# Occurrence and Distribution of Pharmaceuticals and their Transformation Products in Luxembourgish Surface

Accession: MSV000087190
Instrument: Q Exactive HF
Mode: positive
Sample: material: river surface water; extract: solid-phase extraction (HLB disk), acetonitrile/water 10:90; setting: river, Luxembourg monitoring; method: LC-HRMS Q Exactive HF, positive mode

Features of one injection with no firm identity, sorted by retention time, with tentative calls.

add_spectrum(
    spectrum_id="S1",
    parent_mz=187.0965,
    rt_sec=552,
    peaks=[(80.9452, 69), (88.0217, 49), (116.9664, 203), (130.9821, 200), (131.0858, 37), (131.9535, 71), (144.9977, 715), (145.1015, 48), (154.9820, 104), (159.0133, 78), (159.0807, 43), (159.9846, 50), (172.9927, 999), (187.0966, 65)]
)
Ion formula probably C9H15O4+. This ion alone may not settle the call. Some main peaks are unassigned, so the spectrum may be mixed.

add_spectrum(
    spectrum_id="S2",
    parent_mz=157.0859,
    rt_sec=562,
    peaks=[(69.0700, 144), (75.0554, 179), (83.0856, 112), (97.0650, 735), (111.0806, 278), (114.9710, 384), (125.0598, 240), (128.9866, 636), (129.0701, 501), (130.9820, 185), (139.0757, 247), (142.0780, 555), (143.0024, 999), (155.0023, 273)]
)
C8H13O3+; most likely C8H12O3 as [M+H]+. No structure assigned.

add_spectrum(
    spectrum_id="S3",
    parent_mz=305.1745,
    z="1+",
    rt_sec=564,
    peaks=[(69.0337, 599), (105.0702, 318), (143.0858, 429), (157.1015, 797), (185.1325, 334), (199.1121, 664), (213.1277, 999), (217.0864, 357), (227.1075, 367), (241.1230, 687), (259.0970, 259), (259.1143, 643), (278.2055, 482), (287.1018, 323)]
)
Ion formula probably C18H25O4+. Confidence 0.84.
Assigned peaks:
69.0337 C4H5O+
105.0702 C8H9+
143.0858 C11H11+
157.1015 C12H13+
185.1325 C14H17+
199.1121 C14H15O+
213.1277 C15H17O+
217.0864 C13H13O3+
227.1075 C15H15O2+
241.1230 C16H17O2+

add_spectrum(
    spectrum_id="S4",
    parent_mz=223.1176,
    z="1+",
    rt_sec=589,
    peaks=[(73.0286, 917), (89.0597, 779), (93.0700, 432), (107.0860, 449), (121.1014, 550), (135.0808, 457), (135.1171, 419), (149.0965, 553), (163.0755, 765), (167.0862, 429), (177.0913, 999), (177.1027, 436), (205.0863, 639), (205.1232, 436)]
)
Fragments with one fitting formula: 89.0597 C4H9O2+, 73.0286 C3H5O2+. Possible markers: 89.0597 (polyethylene glycol unit).

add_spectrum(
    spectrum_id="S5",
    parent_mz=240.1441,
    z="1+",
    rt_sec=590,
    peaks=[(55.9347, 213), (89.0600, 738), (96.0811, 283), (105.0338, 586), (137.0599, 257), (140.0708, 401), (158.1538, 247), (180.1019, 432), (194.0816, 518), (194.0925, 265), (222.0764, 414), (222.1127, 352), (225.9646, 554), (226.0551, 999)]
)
Fragments with one fitting formula: 89.0600 C4H9O2+. Possible markers: 89.0600 (polyethylene glycol unit).

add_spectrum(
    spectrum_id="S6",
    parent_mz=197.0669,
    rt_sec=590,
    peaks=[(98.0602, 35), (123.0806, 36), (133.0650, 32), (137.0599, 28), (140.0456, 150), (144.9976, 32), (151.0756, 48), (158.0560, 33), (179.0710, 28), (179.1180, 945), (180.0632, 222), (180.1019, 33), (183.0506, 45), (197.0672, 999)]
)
Ion formula probably C7H9N4O3+. This spectrum alone may not be enough to confirm it.

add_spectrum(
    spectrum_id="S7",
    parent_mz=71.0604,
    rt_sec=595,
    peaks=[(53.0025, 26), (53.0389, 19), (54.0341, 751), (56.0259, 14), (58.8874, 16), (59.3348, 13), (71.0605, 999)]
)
Tentatively Aminopropionitrile, N#CCCN or a related isomer (C3H6N2, [M+H]+). Class: Organonitrogen compounds. Confidence 0.51.
Assigned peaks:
54.0341 C3H4N+
71.0605 precursor
Ranked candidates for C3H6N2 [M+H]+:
Aminopropionitrile, N#CCCN: 0.48
something else: 0.52

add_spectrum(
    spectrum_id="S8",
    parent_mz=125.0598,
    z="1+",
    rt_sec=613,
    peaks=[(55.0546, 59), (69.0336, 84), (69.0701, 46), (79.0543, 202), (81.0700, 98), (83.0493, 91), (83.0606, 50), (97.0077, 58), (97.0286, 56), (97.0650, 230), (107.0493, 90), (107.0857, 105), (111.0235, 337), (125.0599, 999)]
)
Ion formula C7H9O2+; adduct and structure open. Confidence 1.00.
Assigned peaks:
55.0546 C4H7+
69.0336 C4H5O+
69.0701 C5H9+
79.0543 C6H7+
81.0700 C6H9+
83.0493 C5H7O+
97.0286 C5H5O2+
97.0650 C6H9O+
107.0493 C7H7O+
125.0599 precursor

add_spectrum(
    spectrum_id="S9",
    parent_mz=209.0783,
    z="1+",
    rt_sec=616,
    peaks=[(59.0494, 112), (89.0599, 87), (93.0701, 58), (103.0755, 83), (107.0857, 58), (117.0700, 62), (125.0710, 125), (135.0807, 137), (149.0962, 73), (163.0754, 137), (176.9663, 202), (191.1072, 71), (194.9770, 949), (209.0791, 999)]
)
Ion formula probably C9H14NaO4+. This ion alone may not settle the call.

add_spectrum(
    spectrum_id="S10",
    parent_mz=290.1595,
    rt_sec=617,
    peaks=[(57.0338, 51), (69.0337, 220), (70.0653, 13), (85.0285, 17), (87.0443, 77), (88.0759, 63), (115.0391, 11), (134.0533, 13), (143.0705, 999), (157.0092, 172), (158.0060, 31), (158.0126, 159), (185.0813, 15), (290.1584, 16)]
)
Ion formula probably C13H24NO6+. Confidence 0.85.
Assigned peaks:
57.0338 C3H5O+
69.0337 C4H5O+
87.0443 C4H7O2+
88.0759 C4H10NO+
143.0705 C7H11O3+
290.1584 precursor

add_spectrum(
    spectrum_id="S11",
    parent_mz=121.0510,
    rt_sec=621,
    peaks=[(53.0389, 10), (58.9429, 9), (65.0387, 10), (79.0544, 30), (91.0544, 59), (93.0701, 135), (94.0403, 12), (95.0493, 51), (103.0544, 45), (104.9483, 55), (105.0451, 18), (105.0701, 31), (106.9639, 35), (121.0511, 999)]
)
Ion formula probably C5H5N4+.

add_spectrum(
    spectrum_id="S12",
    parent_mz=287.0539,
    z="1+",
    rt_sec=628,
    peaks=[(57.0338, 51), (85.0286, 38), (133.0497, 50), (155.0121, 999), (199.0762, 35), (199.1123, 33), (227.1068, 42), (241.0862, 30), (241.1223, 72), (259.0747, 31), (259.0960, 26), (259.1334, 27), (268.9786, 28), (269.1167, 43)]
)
C10H12ClN4O4+; most likely C10H11ClN4O4 as [M+H]+. No structure assigned. Class: Purine nucleosides. Confidence 0.78.
Assigned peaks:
57.0338 C3H5O+
133.0497 C5H9O4+
155.0121 C5H4ClN4+
Ranked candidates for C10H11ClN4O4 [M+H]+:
6-Chloropurine riboside, OCC1OC(n2cnc3c(Cl)ncnc32)C(O)C1O: 0.14
something else: 0.86

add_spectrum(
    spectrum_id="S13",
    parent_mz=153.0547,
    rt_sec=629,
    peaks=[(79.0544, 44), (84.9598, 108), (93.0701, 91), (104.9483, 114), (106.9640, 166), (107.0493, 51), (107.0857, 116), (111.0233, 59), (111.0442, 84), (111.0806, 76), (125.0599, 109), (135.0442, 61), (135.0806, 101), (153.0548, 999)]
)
Neutral losses: H2O to 135.0442, CO to 125.0599, C2H2O to 111.0442, CH2O2 to 107.0493. Fragments with one fitting formula: 125.0599 C7H9O2+, 111.0442 C6H7O2+, 107.0493 C7H7O+, 93.0701 C7H9+, 79.0544 C6H7+.

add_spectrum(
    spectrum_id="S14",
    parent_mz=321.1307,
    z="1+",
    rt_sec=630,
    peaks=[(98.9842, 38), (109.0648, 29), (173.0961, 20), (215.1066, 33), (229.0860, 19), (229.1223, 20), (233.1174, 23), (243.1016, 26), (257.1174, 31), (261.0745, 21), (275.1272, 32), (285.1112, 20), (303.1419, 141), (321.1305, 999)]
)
Ion formula C12H26KO7+; adduct and structure open. This ion alone may not settle the call.

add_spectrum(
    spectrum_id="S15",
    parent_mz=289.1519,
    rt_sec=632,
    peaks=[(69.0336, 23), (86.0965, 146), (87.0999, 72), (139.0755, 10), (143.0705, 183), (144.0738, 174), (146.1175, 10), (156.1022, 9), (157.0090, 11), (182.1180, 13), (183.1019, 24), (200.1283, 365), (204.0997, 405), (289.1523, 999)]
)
C14H22N2NaO3+; most likely C14H22N2O3 as [M+Na]+. No structure assigned. This ion alone may not settle the call. Confidence 0.71.
Assigned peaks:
69.0336 C4H5O+
86.0965 C5H12N+
143.0705 C7H11O3+
183.1019 C10H15O3+
200.1283 C10H18NO3+
204.0997 C10H15NNaO2+
289.1523 precursor

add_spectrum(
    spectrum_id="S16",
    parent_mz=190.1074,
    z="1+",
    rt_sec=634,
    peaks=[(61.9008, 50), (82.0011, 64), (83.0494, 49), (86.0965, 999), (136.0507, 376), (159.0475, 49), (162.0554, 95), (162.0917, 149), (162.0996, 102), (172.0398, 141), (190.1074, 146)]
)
Ion formula probably C8H16NO4+. Class: Carboxylic acids and derivatives. Confidence 0.80.
Assigned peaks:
83.0494 C5H7O+
86.0965 C5H12N+
190.1074 precursor

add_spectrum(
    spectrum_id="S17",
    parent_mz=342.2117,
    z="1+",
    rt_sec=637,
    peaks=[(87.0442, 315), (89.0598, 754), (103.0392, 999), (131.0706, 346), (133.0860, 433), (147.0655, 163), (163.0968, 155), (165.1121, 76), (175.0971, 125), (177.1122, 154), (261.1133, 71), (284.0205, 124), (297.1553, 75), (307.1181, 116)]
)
Tentatively CCOC(=O)COCCOCCOCCOCCOCCO or a related isomer (C14H28O8, [M+NH4]+). Confidence 0.50.
Assigned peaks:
87.0442 C4H7O2+
89.0598 C4H9O2+
103.0392 C4H7O3+
131.0706 C6H11O3+
133.0860 C6H13O3+
147.0655 C6H11O4+
163.0968 C7H15O4+
165.1121 C7H17O4+
175.0971 C8H15O4+
177.1122 C8H17O4+
297.1553 C12H25O8+
Ranked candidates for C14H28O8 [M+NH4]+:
CCOC(=O)COCCOCCOCCOCCOCCO: 0.42
something else: 0.58

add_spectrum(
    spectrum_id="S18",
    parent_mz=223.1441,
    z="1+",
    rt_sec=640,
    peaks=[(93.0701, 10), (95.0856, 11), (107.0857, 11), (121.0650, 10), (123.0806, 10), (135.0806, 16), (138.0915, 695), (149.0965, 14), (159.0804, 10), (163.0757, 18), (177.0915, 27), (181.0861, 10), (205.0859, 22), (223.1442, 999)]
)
Ion formula probably C12H19N2O2+. Confidence 0.81.
Assigned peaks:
138.0915 C8H12NO+
223.1442 precursor

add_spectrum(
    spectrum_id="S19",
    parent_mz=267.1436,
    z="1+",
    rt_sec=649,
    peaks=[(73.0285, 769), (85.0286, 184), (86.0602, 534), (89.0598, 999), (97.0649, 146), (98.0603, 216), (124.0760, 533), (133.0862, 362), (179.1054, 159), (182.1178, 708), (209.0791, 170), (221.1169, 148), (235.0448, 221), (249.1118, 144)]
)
Ion formula probably C11H23O7+. This ion alone may not settle the call.

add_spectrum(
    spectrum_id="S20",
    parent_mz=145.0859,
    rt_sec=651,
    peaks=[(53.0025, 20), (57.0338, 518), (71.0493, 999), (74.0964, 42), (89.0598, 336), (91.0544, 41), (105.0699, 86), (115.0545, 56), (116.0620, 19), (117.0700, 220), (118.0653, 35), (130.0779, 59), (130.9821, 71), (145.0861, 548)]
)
Candidate ion formulas, none certain: C7H13O3+ (54% of fragment height). If right, neutral C7H12O3, [M+H]+. Assuming C7H13O3+: main product ions: 91.0544 C7H7+, 89.0598 C4H9O2+, 71.0493 C4H7O+, 57.0338 C3H5O+.

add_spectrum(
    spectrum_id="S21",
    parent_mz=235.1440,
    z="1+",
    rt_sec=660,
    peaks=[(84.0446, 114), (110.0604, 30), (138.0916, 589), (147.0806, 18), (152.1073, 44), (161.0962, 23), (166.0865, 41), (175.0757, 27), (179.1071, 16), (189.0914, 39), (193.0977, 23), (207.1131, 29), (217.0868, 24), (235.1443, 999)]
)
Ion formula probably C13H19N2O2+. Confidence 0.77.
Assigned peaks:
84.0446 C4H6NO+
110.0604 C6H8NO+
138.0916 C8H12NO+
152.1073 C9H14NO+
166.0865 C9H12NO2+
175.0757 C11H11O2+
189.0914 C12H13O2+
207.1131 C11H15N2O2+
235.1443 precursor

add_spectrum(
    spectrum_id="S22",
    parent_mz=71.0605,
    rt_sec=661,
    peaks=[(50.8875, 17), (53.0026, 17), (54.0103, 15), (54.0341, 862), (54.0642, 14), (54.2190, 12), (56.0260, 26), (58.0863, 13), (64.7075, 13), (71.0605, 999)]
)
Tentatively Aminopropionitrile, N#CCCN or a related isomer (C3H6N2, [M+H]+). Class: Organonitrogen compounds. Confidence 0.51.
Assigned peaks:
54.0341 C3H4N+
71.0605 precursor
Ranked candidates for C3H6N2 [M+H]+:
Aminopropionitrile, N#CCCN: 0.47
something else: 0.53

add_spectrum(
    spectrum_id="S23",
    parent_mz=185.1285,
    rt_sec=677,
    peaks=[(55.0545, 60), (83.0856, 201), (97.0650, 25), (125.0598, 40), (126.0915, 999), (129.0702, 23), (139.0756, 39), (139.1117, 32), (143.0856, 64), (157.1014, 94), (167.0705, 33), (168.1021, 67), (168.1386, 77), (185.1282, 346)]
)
C9H17N2O2+; most likely C9H16N2O2 as [M+H]+. No structure assigned. Confidence 0.74.
Assigned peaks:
55.0545 C4H7+
83.0856 C6H11+
126.0915 C7H12NO+
168.1021 C9H14NO2+
185.1282 precursor

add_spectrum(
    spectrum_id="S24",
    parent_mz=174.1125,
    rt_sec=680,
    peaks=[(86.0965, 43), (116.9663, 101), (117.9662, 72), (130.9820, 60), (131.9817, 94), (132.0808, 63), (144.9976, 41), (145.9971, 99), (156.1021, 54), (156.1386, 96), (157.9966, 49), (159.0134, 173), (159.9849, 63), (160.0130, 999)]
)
Ion formula probably C8H16NO3+. This ion alone may not settle the call. Some main peaks are unassigned, so the spectrum may be mixed.

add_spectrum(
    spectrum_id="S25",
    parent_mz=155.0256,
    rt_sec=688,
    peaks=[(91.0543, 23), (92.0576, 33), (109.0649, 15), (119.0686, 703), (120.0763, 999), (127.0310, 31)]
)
Ion formula probably C8H8ClO+. Possibly formed in the source.

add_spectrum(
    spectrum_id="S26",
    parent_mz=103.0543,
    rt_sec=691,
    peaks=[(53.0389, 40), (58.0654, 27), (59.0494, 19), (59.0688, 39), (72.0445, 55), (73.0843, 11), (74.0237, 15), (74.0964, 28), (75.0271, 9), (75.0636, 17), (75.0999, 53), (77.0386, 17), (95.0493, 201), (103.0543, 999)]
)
Ion formula C8H7+; adduct and structure open. This ion alone may not settle the call.

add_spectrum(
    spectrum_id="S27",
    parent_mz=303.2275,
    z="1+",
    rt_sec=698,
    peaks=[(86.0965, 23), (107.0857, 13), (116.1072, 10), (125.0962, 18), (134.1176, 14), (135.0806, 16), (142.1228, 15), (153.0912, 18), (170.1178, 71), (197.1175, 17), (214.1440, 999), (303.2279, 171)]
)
Candidate ion formulas, none certain: C15H31N2O4+ (95% of fragment height). If right, neutral C15H30N2O4, [M+H]+. Assuming C15H31N2O4+: fragment formulas: 214.1440 C11H20NO3+, 170.1178 C9H16NO2+.

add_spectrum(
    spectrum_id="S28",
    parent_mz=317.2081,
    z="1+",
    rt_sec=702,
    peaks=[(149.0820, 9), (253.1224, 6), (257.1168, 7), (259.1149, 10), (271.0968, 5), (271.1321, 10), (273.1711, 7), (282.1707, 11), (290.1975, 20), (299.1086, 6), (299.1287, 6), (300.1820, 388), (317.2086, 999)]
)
Neutral losses: NH3 to 300.1820. Candidate ion formulas, none certain: C15H29N2O5+ (58% of fragment height); C16H33N2S2+ (52% of fragment height). If right, neutral C15H28N2O5, [M+H]+. Assuming C15H29N2O5+: fragments: 300.1820 C15H26NO5+, 290.1975 C14H28NO5+.

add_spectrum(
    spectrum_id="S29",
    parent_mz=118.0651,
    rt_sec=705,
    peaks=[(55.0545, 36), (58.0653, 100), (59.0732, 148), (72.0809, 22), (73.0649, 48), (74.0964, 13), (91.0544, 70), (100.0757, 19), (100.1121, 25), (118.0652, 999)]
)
Ion formula C8H8N+; adduct and structure open.
